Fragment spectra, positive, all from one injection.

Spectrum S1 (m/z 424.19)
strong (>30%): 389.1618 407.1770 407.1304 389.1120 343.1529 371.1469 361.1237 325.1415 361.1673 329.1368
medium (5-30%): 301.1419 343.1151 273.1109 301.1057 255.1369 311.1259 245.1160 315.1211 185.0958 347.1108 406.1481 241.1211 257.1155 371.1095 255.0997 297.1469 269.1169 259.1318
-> Reads as metal adduct ion. Confidence 0.72. Elutes at 4.7 min.

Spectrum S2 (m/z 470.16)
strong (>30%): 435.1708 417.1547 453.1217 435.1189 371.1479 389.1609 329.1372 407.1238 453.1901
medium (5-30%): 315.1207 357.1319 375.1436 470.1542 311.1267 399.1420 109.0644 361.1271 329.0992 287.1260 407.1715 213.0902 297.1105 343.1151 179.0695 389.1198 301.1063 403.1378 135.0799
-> Low-mass fragments fit 135.0799 C9H11O+, 109.0644 C7H9O+. Elutes at 4.7 min.

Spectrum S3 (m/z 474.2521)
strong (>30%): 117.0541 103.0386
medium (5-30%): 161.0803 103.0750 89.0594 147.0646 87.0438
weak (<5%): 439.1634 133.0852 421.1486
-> Low-mass fragments fit 161.0803 C7H13O4+, 147.0646 C6H11O4+, 117.0541 C5H9O3+, 103.0750 C5H11O2+, 103.0386 C4H7O3+, 89.0594 C4H9O2+, 87.0438 C4H7O2+. Elutes at 4.7 min.

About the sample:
Source given for the study: environmental samples
Instrument: Q Exactive
Sample metadata: method: C18 reverse phase, positive mode, Q Exactive; setting: Amazon rain-forest soil; material: soil dissolved organic matter; extract: solid phase extraction (PPL), methanol
Title: Soil DOM
